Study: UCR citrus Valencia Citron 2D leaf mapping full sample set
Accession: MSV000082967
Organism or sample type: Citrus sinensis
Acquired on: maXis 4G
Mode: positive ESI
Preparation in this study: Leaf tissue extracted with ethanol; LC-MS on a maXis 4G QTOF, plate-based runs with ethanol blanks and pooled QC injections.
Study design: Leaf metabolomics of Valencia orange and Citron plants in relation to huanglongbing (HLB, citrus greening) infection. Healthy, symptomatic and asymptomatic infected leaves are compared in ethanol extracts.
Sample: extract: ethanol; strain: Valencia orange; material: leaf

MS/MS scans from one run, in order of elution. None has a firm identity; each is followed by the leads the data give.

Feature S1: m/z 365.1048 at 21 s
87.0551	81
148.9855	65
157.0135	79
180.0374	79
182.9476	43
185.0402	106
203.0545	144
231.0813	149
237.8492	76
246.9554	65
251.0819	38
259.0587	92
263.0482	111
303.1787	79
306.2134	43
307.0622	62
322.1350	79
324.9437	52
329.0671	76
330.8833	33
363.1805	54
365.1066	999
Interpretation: Ion formula probably C12H22NaO11+. A better scan would help confirm this.

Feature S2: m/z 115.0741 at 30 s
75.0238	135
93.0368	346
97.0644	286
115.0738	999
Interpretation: C6H11O2+; most likely C6H10O2 as [M+H]+. No structure assigned.

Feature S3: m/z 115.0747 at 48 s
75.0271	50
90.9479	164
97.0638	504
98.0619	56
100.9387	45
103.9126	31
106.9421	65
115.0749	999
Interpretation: C6H11O2+; most likely C6H10O2 as [M+H]+. No structure assigned. A better scan would help confirm this.
Candidates for C6H10O2 [M+H]+, with the chance of each: Caprolactone, O=C1CCCCCO1 (28%); 5-Hexanolide, CC1CCCC(=O)O1 (4%); Hexane-2,5-dione, CC(=O)CCC(C)=O (4%); Gamma-Caprolactone, CCC1CCC(=O)O1 (3%); other (61%)
Annotated peaks: 115.0749 precursor; 97.0638 C6H9O+ loss of H2O

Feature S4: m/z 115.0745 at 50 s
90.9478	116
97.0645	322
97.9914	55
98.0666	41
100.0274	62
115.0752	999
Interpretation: C6H11O2+; most likely C6H10O2 as [M+H]+. No structure assigned. A better scan would help confirm this.
Candidates for C6H10O2 [M+H]+, with the chance of each: Caprolactone, O=C1CCCCCO1 (28%); 5-Hexanolide, CC1CCCC(=O)O1 (4%); Hexane-2,5-dione, CC(=O)CCC(C)=O (4%); Gamma-Caprolactone, CCC1CCC(=O)O1 (3%); other (61%)
Annotated peaks: 115.0752 precursor; 97.0645 C6H9O+ loss of H2O

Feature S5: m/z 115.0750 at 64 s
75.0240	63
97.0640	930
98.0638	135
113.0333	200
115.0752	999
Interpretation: C6H11O2+; most likely C6H10O2 as [M+H]+. No structure assigned.
Annotated peaks: 115.0752 precursor; 97.0640 C6H9O+ loss of H2O

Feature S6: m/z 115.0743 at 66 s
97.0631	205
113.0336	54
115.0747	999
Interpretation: Ion formula C6H11O2+; adduct and structure open. A better scan would help confirm this.

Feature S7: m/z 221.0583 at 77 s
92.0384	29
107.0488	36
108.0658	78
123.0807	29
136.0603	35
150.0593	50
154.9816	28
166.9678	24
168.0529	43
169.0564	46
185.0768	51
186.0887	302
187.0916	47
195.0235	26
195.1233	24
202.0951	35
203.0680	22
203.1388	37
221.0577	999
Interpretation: Ion formula C10H10ClN4+; adduct and structure open. A better scan would help confirm this.

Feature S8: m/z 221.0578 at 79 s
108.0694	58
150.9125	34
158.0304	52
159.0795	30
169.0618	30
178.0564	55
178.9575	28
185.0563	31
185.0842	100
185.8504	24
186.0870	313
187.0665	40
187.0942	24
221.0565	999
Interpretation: Ion formula C10H10ClN4+; adduct and structure open. A better scan would help confirm this.

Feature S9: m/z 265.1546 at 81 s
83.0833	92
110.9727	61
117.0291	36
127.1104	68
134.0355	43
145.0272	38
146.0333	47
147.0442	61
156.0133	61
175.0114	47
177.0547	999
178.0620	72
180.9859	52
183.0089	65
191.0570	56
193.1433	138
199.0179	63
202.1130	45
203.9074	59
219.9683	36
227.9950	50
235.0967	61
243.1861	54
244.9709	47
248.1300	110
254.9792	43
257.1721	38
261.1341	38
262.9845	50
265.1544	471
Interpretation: C14H21N2O3+; most likely C14H20N2O3 as [M+H]+. No structure assigned.
Candidates for C14H20N2O3 [M+H]+, with the chance of each: Feruloylputrescine, COc1cc(C=CC(=O)NCCCCN)ccc1O (21%); COc1ccc(C=CC(=O)NCCCCN)cc1O (3%); other (76%)
Annotated peaks: 265.1544 precursor; 177.0547 C10H9O3+ loss of C4H12N2; 147.0442 C9H7O2+; 127.1104 C8H15O+

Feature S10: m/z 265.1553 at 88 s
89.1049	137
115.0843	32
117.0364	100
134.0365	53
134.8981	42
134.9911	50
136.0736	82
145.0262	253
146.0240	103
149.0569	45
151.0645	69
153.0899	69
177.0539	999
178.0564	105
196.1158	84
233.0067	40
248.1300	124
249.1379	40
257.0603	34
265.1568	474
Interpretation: Likely Feruloylputrescine, COc1cc(C=CC(=O)NCCCCN)ccc1O (C14H20N2O3, [M+H]+). A better scan would help confirm this.
Candidates for C14H20N2O3 [M+H]+, with the chance of each: Feruloylputrescine, COc1cc(C=CC(=O)NCCCCN)ccc1O (72%); COc1ccc(C=CC(=O)NCCCCN)cc1O (7%); other (21%)
Annotated peaks: 265.1568 precursor; 177.0539 C10H9O3+ feruloyl acylium; 153.0899 C9H13O2+

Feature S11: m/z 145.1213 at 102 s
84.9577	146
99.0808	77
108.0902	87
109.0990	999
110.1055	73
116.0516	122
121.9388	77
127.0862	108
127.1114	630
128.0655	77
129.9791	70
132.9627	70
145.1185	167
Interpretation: Ion formula C8H17O2+; adduct and structure open. A better scan would help confirm this.

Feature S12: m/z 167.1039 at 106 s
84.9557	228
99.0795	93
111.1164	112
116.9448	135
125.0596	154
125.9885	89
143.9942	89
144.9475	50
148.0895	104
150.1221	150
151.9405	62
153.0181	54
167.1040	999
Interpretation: Ion formula C8H16NaO2+; adduct and structure open. This ion alone may not settle the call.

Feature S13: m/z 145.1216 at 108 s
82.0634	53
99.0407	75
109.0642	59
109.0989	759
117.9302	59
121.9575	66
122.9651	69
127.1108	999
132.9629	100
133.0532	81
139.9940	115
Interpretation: C8H17O2+; most likely C8H16O2 as [M+H]+. No structure assigned. A better scan would help confirm this.
Annotated peaks: 127.1108 C8H15O+ loss of H2O

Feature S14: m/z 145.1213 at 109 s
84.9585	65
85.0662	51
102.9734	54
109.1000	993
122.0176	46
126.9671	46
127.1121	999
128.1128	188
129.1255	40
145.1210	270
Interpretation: C8H17O2+; most likely C8H16O2 as [M+H]+. No structure assigned.
Candidates for C8H16O2 [M+H]+, with the chance of each: Tetrahydro-2,5-dimethyl-2H-pyranmethanol, CC1CCC(C)(CO)OC1 (13%); other (87%)
Annotated peaks: 145.1210 precursor; 127.1121 C8H15O+ loss of H2O; 109.1000 C8H13+ loss of 2 H2O

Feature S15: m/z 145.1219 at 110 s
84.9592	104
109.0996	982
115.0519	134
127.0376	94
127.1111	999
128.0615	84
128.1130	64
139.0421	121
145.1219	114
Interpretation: C8H17O2+; most likely C8H16O2 as [M+H]+. No structure assigned.
Candidates for C8H16O2 [M+H]+, with the chance of each: Tetrahydro-2,5-dimethyl-2H-pyranmethanol, CC1CCC(C)(CO)OC1 (13%); other (87%)
Annotated peaks: 145.1219 precursor; 127.1111 C8H15O+ loss of H2O; 109.0996 C8H13+ loss of 2 H2O

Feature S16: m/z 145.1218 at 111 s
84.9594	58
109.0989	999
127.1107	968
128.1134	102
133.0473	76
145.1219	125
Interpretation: Ion formula probably C8H17O2+. A better scan would help confirm this.
